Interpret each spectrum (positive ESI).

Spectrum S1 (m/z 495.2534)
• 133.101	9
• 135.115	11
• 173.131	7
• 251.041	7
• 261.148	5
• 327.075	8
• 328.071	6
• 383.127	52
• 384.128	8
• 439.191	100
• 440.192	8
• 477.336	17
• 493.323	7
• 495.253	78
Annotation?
Tentative composition C34H31N4+. Elutes at 500 s.
Assigned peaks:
133.101 = C10H13+
383.127 = C26H15N4+ loss of C8H16
439.191 = C30H23N4+ loss of C4H8
495.253 = C34H31N4+ precursor

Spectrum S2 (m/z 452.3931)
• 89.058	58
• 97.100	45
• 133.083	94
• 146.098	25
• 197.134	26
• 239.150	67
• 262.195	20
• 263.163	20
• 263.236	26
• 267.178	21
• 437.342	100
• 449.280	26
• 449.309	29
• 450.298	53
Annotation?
Tentative composition C24H54NO6+. Some main peaks are unassigned, so the spectrum may be mixed. Elutes at 508 s.

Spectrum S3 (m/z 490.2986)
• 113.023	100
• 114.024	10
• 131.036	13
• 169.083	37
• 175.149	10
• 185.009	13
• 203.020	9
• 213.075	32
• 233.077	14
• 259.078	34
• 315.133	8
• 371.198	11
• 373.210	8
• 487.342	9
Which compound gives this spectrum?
Small ions: 113.023 C5H5O3+. Elutes at 499 s.

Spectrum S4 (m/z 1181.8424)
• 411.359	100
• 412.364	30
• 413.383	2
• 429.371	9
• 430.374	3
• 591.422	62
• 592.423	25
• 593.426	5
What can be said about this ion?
Composition C70H117O14+; not identified further. Some main peaks are unassigned, so the spectrum may be mixed. Elutes at 499 s.

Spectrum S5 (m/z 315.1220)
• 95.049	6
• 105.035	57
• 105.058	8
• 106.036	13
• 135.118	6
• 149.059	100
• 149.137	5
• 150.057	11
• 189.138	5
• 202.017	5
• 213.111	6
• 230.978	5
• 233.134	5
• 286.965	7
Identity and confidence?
[M+H]+ of C18H18O5; best candidate, uncertain: Diethylene glycol dibenzoate, O=C(OCCOCCOC(=O)c1ccccc1)c1ccccc1. This ion alone may not settle the call. Elutes at 503 s.
Assigned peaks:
95.049 = C6H7O+
149.059 = C9H9O2+ loss of C9H10O3

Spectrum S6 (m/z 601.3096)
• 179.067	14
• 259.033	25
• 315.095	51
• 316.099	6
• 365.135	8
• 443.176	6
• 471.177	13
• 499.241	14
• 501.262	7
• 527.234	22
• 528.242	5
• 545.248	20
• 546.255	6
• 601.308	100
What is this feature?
Ion C28H51NaO10P+, likely [M+Na]+ of C28H51O10P; structure open. Elutes at 511 s.
Assigned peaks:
179.067 = C8H12NaO3+
259.033 = C8H13NaO6P+
315.095 = C12H21NaO6P+
365.135 = C15H26O8P+
499.241 = C23H41NaO8P+ loss of C5H10O2
501.262 = C25H42O8P+ loss of C3H9NaO2
528.242 = C24H42NaO9P+•
545.248 = C24H43NaO10P+ loss of C4H8
601.308 = C28H51NaO10P+ precursor

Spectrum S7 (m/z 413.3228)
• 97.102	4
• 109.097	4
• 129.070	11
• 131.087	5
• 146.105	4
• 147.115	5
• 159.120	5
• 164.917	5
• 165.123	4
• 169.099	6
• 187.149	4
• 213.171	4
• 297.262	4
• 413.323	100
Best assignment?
Small ions: 165.123 C6H17N2O3+, 129.070 C10H9+, 97.102 C7H13+. Elutes at 512 s.

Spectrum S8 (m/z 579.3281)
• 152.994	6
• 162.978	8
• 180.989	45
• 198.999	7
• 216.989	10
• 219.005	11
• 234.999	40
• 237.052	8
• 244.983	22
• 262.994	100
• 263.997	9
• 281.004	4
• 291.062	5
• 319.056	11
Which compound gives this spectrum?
Tentative composition C28H52O10P+. Elutes at 512 s.
Assigned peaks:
152.994 = C3H6O5P+
162.978 = C4H4O5P+
180.989 = C4H6O6P+
198.999 = C4H8O7P+
216.989 = C7H6O6P+
219.005 = C7H8O6P+
234.999 = C7H8O7P+
237.052 = C8H14O6P+
244.983 = C8H6O7P+
262.994 = C8H8O8P+
281.004 = C8H10O9P+
291.062 = C11H16O7P+

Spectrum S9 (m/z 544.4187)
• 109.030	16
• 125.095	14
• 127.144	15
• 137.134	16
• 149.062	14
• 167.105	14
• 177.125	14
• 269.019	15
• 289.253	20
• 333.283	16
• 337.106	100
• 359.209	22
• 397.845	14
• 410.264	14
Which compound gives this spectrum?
Tentative composition C30H58NO7+. A better scan would help confirm this. Some main peaks are unassigned, so the spectrum may be mixed. Elutes at 502 s.

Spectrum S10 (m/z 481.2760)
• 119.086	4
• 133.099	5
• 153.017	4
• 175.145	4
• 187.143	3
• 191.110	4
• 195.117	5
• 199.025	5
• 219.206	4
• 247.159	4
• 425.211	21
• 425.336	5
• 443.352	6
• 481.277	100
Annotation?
Tentative composition C24H42NaO8+. This ion alone may not settle the call. Elutes at 515 s.

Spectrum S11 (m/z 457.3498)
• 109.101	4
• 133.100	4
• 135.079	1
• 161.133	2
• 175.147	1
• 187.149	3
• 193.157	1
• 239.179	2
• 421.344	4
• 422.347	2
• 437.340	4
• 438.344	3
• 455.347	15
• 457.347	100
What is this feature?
Small ions: 161.133 C12H17+, 109.101 C8H13+. Elutes at 509 s.

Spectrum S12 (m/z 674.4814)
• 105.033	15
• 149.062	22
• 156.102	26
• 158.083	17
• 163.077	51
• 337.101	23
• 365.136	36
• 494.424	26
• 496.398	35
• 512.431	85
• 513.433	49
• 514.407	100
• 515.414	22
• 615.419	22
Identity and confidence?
Tentatively the lipid HexCer 30:2;O4 (C36H67NO10, [M+H]+). Elutes at 509 s.

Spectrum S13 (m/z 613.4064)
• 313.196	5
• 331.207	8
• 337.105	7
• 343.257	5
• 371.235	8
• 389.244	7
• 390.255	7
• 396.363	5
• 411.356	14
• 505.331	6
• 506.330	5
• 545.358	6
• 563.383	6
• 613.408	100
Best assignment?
Tentative composition C35H58NaO7+. A better scan would help confirm this. Elutes at 499 s.

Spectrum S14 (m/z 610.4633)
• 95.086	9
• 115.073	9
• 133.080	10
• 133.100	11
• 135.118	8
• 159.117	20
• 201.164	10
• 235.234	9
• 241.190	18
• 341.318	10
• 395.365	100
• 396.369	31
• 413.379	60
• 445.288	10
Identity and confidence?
Composition C35H64NO7+; not identified further. A better scan would help confirm this. Elutes at 506 s.

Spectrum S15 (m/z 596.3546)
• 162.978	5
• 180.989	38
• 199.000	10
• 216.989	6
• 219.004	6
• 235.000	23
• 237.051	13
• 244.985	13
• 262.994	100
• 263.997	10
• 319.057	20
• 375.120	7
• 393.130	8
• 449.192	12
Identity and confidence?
Tentative composition C28H55NO10P+. Elutes at 514 s.
Assigned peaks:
162.978 = C4H4O5P+
180.989 = C4H6O6P+
199.000 = C4H8O7P+
216.989 = C7H6O6P+
219.004 = C7H8O6P+
235.000 = C7H8O7P+
237.051 = C8H14O6P+
262.994 = C8H8O8P+
319.057 = C12H16O8P+

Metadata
Sample origin: Homo sapiens
MS platform: maXis
Study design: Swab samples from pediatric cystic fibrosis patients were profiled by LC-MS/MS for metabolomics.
Method: maXis LC-MS/MS
Clinical group: pediatric cystic fibrosis
Project: Pediatric CF samples
